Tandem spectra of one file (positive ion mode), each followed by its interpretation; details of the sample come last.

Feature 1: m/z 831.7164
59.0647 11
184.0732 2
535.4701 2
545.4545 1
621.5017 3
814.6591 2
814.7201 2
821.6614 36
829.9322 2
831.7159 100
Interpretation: Tentative composition C51H95N2O6+. This ion alone may not settle the call. It comes off at 9.6 min.

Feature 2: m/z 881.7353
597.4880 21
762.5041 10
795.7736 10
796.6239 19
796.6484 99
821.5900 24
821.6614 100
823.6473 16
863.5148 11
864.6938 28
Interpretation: Tentative composition C55H97N2O6+. This ion alone may not settle the call. It comes off at 9.6 min.

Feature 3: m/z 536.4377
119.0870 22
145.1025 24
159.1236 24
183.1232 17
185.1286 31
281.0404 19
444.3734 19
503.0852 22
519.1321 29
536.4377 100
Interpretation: Low-mass fragments fit 159.1236 C6H15N4O+. It comes off at 9.7 min.

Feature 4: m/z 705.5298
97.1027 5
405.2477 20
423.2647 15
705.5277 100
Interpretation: Tentative composition C42H73O8+. This scan alone may not settle the call. It comes off at 9.7 min.

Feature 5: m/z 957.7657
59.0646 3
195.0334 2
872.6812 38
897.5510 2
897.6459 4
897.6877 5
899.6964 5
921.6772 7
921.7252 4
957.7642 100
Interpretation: Tentative composition C61H101N2O6+. This ion alone may not settle the call. It comes off at 9.7 min.

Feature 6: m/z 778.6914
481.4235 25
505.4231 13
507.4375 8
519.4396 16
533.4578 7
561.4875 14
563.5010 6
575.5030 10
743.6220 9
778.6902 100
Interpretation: Composition C48H92NO6+; not identified further. Likely class: Glycerolipids. It comes off at 9.7 min.
Peaks: 519.4396: C33H59O4+; 533.4578: C34H61O4+; 561.4875: C36H65O4+; 575.5030: C37H67O4+; 778.6902: precursor

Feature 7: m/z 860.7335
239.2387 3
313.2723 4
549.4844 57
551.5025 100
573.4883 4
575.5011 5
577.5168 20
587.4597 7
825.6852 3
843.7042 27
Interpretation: Composition C53H98NO7+; not identified further. This scan alone may not settle the call. It comes off at 9.7 min.

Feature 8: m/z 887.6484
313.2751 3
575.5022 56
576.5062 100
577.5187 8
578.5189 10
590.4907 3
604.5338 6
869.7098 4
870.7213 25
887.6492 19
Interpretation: Tentative composition C55H92KO6+. It comes off at 9.7 min.
Peaks: 575.5022: C37H67O4+; 576.5062: C39H69K+•; 577.5187: C37H69O4+; 578.5189: C39H71K+•; 887.6492: precursor

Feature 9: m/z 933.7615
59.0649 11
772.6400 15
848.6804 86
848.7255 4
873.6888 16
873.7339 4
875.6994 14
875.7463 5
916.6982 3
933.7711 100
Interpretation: Tentative composition C59H101N2O6+. This ion alone may not settle the call. It comes off at 9.8 min.
Peaks: 772.6400: C52H84O4+•; 848.6804: C54H90NO6+ (C5H11N lost); 873.6888: C56H91NO6+•; 873.7339: C58H97O5+ (CH4N2O lost); 875.6994: C56H93NO6+•; 875.7463: C58H99O5+ (CH2N2O lost); 933.7711: precursor

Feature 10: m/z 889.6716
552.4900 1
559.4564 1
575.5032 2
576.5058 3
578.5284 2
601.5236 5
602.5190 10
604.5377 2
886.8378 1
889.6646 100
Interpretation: Tentative composition C55H94KO6+. It comes off at 9.9 min.
Peaks: 552.4900: C38H64O2+•; 575.5032: C37H67O4+; 576.5058: C39H69K+•; 601.5236: C39H69O4+; 602.5190: C41H71K+•; 604.5377: C41H73K+•; 889.6646: precursor

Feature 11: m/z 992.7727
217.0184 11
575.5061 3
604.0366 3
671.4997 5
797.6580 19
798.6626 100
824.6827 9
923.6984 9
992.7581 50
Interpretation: Tentative composition C65H102NO6+. It comes off at 9.9 min.
Peaks: 797.6580: C58H85O+ (C7H17NO5 lost); 798.6626: C50H88NO6+ (C15H14 lost); 824.6827: C52H90NO6+ (C13H12 lost)

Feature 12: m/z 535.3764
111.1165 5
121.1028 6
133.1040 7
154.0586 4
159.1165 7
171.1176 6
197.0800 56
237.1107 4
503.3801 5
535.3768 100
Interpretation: Low-mass fragments fit 171.1176 C13H15+, 159.1165 C12H15+, 111.1165 C8H15+. It comes off at 10.0 min.

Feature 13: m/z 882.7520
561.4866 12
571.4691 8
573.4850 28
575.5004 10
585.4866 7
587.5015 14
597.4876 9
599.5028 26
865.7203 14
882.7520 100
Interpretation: Composition C56H100NO6+; not identified further. It comes off at 10.0 min.

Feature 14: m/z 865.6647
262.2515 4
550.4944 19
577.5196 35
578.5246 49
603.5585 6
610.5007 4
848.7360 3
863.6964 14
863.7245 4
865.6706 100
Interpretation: Tentative composition C53H94KO6+. This ion alone may not settle the call. It comes off at 10.0 min.

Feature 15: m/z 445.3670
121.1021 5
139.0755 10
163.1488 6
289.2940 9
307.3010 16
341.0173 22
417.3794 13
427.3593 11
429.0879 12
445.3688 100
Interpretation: Tentative composition C29H49O3+. It comes off at 10.1 min.

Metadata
Sample origin: Homo sapiens
Study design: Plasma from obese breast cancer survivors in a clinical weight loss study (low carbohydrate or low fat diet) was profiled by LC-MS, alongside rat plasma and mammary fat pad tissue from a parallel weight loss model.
Method: QTOF positive mode
Material: plasma
Data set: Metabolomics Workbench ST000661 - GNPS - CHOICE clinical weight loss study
